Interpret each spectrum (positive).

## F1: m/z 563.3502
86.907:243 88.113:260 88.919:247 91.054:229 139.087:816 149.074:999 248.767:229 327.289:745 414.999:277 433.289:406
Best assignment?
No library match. No formula scored well. Low-mass fragments fit 139.087 C7H11N2O+, 91.054 C7H7+. Commonly read as 91.054 (benzyl or tropylium), though other structures fit. Observed at 3.5 min. Collision energy 30.

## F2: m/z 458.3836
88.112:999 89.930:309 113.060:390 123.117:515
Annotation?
Tentative composition C26H52NO5+. This ion alone may not settle the call. Estimated probability 0.60. The spectrum may be mixed. Observed at 3.6 min. Collision energy 30.
Peak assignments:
- m/z 123.117 C9H15+
- m/z 113.060 C6H9O2+
- m/z 88.112 C5H14N+

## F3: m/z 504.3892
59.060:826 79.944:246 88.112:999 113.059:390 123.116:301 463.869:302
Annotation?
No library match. No formula scored well. Low-mass fragments fit 123.116 C9H15+, 113.059 C6H9O2+, 88.112 C5H14N+, 59.060 C2H7N2+. Observed at 3.7 min. Collision energy 30.

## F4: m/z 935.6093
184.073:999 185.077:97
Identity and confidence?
A weak lead: LPE 17:0, C22H46NO7P, [2M+H]+. This ion alone may not settle the call. Estimated probability 0.81. Observed at 3.7 min. Collision energy 30.
Peak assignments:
- m/z 184.073 C5H15NO4P+

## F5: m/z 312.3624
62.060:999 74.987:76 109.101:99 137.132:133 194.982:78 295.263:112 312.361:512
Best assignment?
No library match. No formula scored well. Low-mass fragments fit 109.101 C8H13+, 62.060 C2H8NO+. The spectrum may be mixed. Observed at 3.7 min. Collision energy 30.

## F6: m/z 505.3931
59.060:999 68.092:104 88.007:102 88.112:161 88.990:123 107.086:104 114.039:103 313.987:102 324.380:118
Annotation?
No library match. No formula scored well. Low-mass fragments fit 107.086 C8H11+, 88.112 C5H14N+, 59.060 C2H7N2+. Observed at 3.7 min. Collision energy 30.

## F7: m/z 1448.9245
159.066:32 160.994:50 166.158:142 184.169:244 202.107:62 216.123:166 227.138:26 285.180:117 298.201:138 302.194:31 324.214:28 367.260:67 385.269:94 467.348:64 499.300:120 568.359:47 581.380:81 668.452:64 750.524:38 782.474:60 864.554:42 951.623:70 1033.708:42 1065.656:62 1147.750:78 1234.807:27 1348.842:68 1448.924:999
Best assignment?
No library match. No formula scored well. Low-mass fragments fit 166.158 C11H20N+, 159.066 C8H7N4+. Observed at 3.7 min. Collision energy 30.

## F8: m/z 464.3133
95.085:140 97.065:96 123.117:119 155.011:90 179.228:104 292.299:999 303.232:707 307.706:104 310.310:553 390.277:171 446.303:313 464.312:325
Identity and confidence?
A weak lead: LPE O-18:2, C23H46NO6P, [M+H]+. Estimated probability 0.62. Observed at 3.7 min. Collision energy 30.
Peak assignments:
- m/z 464.312 C23H47NO6P+ precursor
- m/z 390.277 C20H41NO4P+
- m/z 310.310 C20H40NO+
- m/z 303.232 C20H31O2+
- m/z 292.299 C20H38N+
- m/z 123.117 C9H15+
- m/z 97.065 C6H9O+
- m/z 95.085 C7H11+

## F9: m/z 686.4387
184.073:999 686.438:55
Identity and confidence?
Likely the lipid PS 30:2 (C36H66NO10P, [M+H-H2O]+). Estimated probability 0.72. Observed at 3.8 min. Collision energy 30.
Peak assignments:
- m/z 686.438 C36H65NO9P+ precursor
- m/z 184.073 C5H15NO4P+

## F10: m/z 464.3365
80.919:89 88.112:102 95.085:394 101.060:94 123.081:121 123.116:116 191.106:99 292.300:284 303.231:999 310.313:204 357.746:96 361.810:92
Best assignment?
Tentative composition C27H46NO5+. Estimated probability 0.77. The spectrum may be mixed. Observed at 3.8 min. Collision energy 30.
Peak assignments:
- m/z 303.231 C20H31O2+
- m/z 292.300 C20H38N+
- m/z 191.106 C12H15O2+
- m/z 123.116 C9H15+
- m/z 123.081 C8H11O+
- m/z 101.060 C5H9O2+
- m/z 95.085 C7H11+

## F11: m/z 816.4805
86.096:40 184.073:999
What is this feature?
Tentative composition C43H72NNaO10P+. This ion alone may not settle the call. Estimated probability 0.55. The spectrum may be mixed. Observed at 3.8 min. Collision energy 30.
Peak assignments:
- m/z 86.096 C5H12N+

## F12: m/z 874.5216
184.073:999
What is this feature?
Tentative composition C46H78NNaO11P+. This ion alone may not settle the call. Estimated probability 0.70. Observed at 3.8 min. Collision energy 30.

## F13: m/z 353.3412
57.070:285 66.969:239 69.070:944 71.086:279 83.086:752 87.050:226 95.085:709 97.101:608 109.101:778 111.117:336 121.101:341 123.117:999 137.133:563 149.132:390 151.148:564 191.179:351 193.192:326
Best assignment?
C23H45O2+; most likely C23H44O2 as [M+H]+. No structure assigned. Estimated probability 0.86. Observed at 3.8 min. Collision energy 30.
Peak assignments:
- m/z 191.179 C14H23+
- m/z 151.148 C11H19+
- m/z 149.132 C11H17+
- m/z 123.117 C9H15+
- m/z 121.101 C9H13+
- m/z 111.117 C8H15+
- m/z 109.101 C8H13+
- m/z 97.101 C7H13+
- m/z 95.085 C7H11+
- m/z 83.086 C6H11+
- m/z 71.086 C5H11+
- m/z 69.070 C5H9+
- m/z 57.070 C4H9+

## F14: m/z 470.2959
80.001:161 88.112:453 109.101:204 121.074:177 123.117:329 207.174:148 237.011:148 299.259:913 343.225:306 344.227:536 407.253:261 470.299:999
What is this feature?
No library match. No formula scored well. Low-mass fragments fit 109.101 C8H13+, 88.112 C5H14N+. The spectrum may be mixed. Observed at 3.8 min. Collision energy 30.

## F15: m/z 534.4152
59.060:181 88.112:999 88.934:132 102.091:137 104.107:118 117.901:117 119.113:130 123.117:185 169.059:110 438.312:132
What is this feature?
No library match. No formula scored well. Low-mass fragments fit 123.117 C9H15+, 102.091 C5H12NO+, 88.112 C5H14N+, 59.060 C2H7N2+. Observed at 3.8 min. Collision energy 30.

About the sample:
Species: Caenorhabditis elegans
Instrument: Thermo Orbitrap ID-X Tribrid
Study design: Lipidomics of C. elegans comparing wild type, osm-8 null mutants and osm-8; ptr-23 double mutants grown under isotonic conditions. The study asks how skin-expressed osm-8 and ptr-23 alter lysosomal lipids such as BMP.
Sample: genotype: wild type; method: positive mode lipidomics, C18; medium: NGM plates with OP50, 51 mM NaCl; material: whole worms (day 1 adults); time: day 1 adult
Project: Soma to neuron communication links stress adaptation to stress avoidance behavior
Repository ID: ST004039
